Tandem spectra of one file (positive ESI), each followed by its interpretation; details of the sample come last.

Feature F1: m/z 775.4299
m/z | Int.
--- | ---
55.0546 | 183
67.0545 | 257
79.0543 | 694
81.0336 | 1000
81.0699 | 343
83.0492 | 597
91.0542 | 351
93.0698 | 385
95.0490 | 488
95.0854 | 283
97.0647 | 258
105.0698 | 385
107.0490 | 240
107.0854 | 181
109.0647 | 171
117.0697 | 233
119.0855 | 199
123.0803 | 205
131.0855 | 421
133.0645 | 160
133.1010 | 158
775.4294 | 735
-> Fragments with one fitting formula: 131.0855 C10H11+, 105.0698 C8H9+, 95.0490 C6H7O+, 93.0698 C7H9+, 91.0542 C7H7+, 83.0492 C5H7O+, 81.0336 C5H5O+, 79.0543 C6H7+. Commonly read as 91.0542 (benzyl or tropylium), though other structures fit. No confident formula. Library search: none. Retention 198 s.

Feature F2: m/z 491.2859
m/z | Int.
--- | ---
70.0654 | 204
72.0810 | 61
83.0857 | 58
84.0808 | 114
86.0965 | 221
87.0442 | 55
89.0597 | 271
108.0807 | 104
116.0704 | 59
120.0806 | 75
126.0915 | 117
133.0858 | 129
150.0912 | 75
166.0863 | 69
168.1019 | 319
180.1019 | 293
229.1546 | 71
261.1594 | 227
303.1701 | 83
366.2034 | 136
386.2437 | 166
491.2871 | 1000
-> Ion formula probably C25H39N4O6+. Retention 198 s.
Candidates, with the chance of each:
COC1CCC2CCN(C)C(=O)C(C)C(OC)CN(C)C(=O)c3cc(C#N)ccc3OCC1O2 as [M+NH4]+ (0.11)
COC1CCC2CCN(C)C(=O)C(C)C(OC)CN(C)C(=O)c3cccc(C#N)c3OCC1O2 as [M+NH4]+ (0.10)
COC1CCC2CCOc3ccc(C#N)cc3C(=O)N(C)CC(OC)C(C)C(=O)N(C)CC1O2 as [M+NH4]+ (0.08)
COC1CN(C)C(=O)c2cc(NC(=O)NC3CCCCC3)ccc2OCC(C)N(C)CC1C(=O)O as [M+H]+ (in silico) (0.04)
none of these (0.67)

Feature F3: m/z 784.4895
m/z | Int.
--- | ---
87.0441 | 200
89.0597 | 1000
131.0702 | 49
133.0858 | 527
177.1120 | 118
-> [M+NH4]+ of C34H70O18, probably HO-PEG17-OH, OCCOCCOCCOCCOCCOCCOCCOCCOCCOCCOCCOCCOCCOCCOCCOCCOCCO. Likely class: Organooxygen compounds. Retention 199 s.
Candidates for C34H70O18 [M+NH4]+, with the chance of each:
HO-PEG17-OH, OCCOCCOCCOCCOCCOCCOCCOCCOCCOCCOCCOCCOCCOCCOCCOCCOCCO (0.87)
none of these (0.13)

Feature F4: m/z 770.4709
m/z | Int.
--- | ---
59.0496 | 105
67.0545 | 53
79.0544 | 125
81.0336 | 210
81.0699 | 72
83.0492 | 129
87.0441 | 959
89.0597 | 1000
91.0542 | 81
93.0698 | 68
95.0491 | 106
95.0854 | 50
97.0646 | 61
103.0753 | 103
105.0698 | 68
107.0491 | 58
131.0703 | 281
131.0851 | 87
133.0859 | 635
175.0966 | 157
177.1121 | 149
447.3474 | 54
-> Ion formula probably C33H72NO18+. Retention 199 s.

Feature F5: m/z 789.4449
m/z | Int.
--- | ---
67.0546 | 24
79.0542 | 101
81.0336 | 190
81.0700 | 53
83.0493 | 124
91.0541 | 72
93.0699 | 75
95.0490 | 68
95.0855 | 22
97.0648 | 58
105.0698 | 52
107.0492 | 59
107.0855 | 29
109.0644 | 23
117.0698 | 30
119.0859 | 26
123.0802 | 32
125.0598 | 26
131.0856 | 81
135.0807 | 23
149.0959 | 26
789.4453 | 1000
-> [M+Na]+ of C34H70O18, probably HO-PEG17-OH, OCCOCCOCCOCCOCCOCCOCCOCCOCCOCCOCCOCCOCCOCCOCCOCCOCCO. Another ion of the same compound would help confirm this. Retention 199 s.

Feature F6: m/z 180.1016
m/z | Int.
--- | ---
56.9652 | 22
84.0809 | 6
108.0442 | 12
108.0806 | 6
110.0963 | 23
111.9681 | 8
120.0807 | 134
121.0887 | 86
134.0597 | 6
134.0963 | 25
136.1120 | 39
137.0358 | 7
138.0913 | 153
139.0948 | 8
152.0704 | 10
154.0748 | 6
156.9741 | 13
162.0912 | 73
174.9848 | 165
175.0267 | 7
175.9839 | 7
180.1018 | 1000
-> Precursor loses H2O to 162.0912, C2H2O to 138.0913, CO2 to 136.1120, C2H4O2 to 120.0807. Composition C10H14NO2+; not identified further. Retention 202 s.

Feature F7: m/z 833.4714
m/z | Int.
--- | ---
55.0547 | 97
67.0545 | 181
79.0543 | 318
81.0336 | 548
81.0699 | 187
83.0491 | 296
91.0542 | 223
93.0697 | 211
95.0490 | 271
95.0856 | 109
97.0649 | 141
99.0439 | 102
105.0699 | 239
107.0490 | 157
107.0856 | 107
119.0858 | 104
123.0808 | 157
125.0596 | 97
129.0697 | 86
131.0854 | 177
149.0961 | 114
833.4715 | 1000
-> [M+Na]+ of C36H74O19; best candidate, uncertain: OCCOCCOCCOCCOCCOCCOCCOCCOCCOCCOCCOCCOCCOCCOCCOCCOCCOCCO. Another ion of the same compound would help confirm this. Retention 203 s.

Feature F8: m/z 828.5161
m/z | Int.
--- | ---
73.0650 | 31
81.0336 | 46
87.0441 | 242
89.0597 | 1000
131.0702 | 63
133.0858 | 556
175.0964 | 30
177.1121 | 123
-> [M+NH4]+ of C36H74O19; best candidate, uncertain: OCCOCCOCCOCCOCCOCCOCCOCCOCCOCCOCCOCCOCCOCCOCCOCCOCCOCCO. Retention 203 s.
Candidates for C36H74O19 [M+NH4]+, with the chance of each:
OCCOCCOCCOCCOCCOCCOCCOCCOCCOCCOCCOCCOCCOCCOCCOCCOCCOCCO (0.70)
none of these (0.30)

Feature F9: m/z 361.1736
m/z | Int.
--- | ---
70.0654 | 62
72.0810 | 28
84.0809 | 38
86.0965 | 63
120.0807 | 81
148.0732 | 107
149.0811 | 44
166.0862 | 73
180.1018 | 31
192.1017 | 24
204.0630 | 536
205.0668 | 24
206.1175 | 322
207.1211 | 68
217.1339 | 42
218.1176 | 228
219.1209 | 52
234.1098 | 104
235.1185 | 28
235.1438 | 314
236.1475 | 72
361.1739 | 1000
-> Fragments with one fitting formula: 120.0807 C8H10N+, 86.0965 C5H12N+, 84.0809 C5H10N+, 72.0810 C4H10N+, 70.0654 C4H8N+. Commonly read as 120.0807 (phenylalanine immonium), though other structures fit. No confident formula. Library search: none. Retention 203 s.

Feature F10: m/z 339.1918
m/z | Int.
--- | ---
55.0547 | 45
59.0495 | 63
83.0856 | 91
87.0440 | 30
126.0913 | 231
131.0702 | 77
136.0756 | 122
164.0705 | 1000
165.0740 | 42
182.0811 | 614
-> Fragments with one fitting formula: 136.0756 C8H10NO+, 131.0702 C6H11O3+, 126.0913 C7H12NO+, 83.0856 C6H11+, 59.0495 C3H7O+. Formula candidates: C17H27N2O5+ 0.42. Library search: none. Retention 204 s.

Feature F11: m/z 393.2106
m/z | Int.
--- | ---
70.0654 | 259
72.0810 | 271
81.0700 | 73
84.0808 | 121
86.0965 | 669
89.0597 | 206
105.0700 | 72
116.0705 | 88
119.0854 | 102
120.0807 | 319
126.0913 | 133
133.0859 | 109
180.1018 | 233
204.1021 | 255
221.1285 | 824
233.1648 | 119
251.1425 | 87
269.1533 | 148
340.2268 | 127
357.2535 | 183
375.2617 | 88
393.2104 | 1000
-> Fragments with one fitting formula: 126.0913 C7H12NO+, 120.0807 C8H10N+, 119.0854 C9H11+, 89.0597 C4H9O2+, 86.0965 C5H12N+, 84.0808 C5H10N+, 72.0810 C4H10N+, 70.0654 C4H8N+. Commonly read as 120.0807 (phenylalanine immonium), 89.0597 (polyethylene glycol unit), 86.0965 (leucine or isoleucine immonium), though other structures fit. No confident formula. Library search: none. Retention 206 s.

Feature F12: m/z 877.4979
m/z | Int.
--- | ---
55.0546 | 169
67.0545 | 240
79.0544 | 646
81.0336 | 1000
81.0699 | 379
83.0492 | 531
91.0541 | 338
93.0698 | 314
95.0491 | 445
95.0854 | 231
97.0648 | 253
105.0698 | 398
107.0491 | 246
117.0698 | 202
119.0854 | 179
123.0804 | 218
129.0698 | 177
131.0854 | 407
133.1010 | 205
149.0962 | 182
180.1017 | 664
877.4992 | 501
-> Likely formula C20H38O10 ([2M+H]+, ion C40H77O20+). Another ion of the same compound would help confirm this. Retention 206 s.

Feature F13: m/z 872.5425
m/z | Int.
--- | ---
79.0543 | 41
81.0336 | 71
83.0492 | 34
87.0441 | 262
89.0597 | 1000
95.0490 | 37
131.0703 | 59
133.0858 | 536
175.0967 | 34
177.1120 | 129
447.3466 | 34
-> [M+NH4]+ of C38H78O20, probably OCCOCCOCCOCCOCCOCCOCCOCCOCCOCCOCCOCCOCCOCCOCCOCCOCCOCCOCCO. Retention 206 s.
Candidates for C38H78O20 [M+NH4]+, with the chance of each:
OCCOCCOCCOCCOCCOCCOCCOCCOCCOCCOCCOCCOCCOCCOCCOCCOCCOCCOCCO (0.71)
none of these (0.29)

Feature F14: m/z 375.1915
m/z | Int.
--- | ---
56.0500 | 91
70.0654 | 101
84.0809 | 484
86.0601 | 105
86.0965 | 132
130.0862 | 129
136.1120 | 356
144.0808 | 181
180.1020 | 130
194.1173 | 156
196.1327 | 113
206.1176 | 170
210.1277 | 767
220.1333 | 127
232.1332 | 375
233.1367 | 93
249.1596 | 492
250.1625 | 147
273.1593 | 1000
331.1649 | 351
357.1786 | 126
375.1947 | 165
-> Likely formula C20H26N2O5 ([M+H]+, ion C20H27N2O5+). Retention 207 s.

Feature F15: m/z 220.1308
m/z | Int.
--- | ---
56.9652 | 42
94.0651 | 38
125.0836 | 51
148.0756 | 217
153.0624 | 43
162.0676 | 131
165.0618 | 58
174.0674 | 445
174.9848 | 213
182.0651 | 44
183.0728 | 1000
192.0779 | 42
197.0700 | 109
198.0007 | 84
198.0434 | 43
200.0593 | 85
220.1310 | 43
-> Ion formula probably C11H19NNaO2+. Another ion of the same compound would help confirm this. Much of the strong signal is not assigned to this ion. Retention 208 s.

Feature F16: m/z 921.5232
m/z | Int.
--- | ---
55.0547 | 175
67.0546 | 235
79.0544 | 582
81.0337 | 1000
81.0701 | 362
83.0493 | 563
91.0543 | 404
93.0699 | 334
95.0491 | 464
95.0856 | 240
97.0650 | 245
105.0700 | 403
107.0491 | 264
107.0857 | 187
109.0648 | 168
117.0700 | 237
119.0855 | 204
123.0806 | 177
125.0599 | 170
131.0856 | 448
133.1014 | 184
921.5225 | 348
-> [M+Na]+ of C40H82O21; best candidate, uncertain: OCCOCCOCCOCCOCCOCCOCCOCCOCCOCCOCCOCCOCCOCCOCCOCCOCCOCCOCCOCCO. A better scan would help confirm this. Retention 209 s.
Candidates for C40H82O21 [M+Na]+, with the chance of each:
OCCOCCOCCOCCOCCOCCOCCOCCOCCOCCOCCOCCOCCOCCOCCOCCOCCOCCOCCOCCO (0.60)
none of these (0.40)

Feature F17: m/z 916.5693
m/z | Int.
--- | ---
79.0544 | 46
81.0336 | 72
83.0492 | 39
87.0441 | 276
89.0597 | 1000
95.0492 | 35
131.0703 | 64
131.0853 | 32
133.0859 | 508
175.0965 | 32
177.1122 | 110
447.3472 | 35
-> [M+NH4]+ of C40H82O21, probably OCCOCCOCCOCCOCCOCCOCCOCCOCCOCCOCCOCCOCCOCCOCCOCCOCCOCCOCCOCCO. A better scan would help confirm this. Retention 209 s.
Candidates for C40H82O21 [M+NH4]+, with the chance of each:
OCCOCCOCCOCCOCCOCCOCCOCCOCCOCCOCCOCCOCCOCCOCCOCCOCCOCCOCCOCCO (0.72)
none of these (0.28)

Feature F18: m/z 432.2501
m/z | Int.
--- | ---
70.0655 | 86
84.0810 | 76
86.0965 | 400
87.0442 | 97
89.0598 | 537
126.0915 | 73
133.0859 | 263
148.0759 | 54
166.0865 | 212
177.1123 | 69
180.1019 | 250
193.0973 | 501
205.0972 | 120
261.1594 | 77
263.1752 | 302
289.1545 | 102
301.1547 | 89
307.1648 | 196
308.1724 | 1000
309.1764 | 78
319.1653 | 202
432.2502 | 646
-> Fragments with one fitting formula: 126.0915 C7H12NO+, 89.0598 C4H9O2+, 87.0442 C4H7O2+, 86.0965 C5H12N+, 84.0810 C5H10N+, 70.0655 C4H8N+. Commonly read as 89.0598 (polyethylene glycol unit), 86.0965 (leucine or isoleucine immonium), though other structures fit. Formula candidates: C23H34N3O5+ 0.32. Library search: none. Retention 210 s.

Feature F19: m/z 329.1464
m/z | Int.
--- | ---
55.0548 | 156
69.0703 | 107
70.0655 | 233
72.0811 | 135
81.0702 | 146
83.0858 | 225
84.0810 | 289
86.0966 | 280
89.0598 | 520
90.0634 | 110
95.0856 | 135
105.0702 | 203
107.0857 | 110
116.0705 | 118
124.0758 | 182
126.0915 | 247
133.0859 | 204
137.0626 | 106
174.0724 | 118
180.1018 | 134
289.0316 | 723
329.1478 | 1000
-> Composition C16H22N2NaO4+; not identified further. Another ion of the same compound would help confirm this. Retention 212 s.

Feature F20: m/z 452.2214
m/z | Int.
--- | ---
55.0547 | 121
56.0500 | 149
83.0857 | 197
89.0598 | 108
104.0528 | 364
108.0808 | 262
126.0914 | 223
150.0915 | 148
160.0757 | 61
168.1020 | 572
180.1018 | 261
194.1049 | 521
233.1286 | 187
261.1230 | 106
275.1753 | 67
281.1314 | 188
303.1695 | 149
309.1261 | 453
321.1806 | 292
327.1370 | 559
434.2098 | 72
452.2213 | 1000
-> Precursor loses H2O to 434.2098. Fragments with one fitting formula: 150.0915 C9H12NO+, 126.0914 C7H12NO+, 108.0808 C7H10N+, 89.0598 C4H9O2+, 83.0857 C6H11+, 56.0500 C3H6N+, 55.0547 C4H7+. Commonly read as 89.0598 (polyethylene glycol unit), though other structures fit. Formula candidates: C22H34N3O5S+ 0.75. If right, neutral C22H33N3O5S, [M+H]+. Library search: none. Retention 212 s.

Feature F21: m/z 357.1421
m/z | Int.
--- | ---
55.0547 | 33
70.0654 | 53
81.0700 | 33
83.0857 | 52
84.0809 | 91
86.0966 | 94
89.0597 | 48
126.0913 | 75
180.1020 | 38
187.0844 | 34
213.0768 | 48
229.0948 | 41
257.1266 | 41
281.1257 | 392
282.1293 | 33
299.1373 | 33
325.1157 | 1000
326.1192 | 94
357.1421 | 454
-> Precursor loses CH4O to 325.1157. Ion formula probably C17H22N2NaO5+. Another ion of the same compound would help confirm this. Retention 213 s.

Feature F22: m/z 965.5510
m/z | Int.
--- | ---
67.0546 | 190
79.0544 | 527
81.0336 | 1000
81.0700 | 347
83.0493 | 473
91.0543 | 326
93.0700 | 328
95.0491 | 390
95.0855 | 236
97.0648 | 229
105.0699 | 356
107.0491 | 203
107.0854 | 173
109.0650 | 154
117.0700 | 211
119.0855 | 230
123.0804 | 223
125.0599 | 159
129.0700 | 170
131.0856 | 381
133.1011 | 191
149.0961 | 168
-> Ion formula probably C44H85O22+. Another ion of the same compound would help confirm this. Retention 213 s.

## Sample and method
Sample origin: Homo sapiens
Instrument: Q Exactive
Study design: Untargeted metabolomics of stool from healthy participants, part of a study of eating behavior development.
Sample: clinical group: healthy; method: C18 RP-UHPLC, Q Exactive, positive mode; extract: ethanol-water (9:1); material: stool
Study: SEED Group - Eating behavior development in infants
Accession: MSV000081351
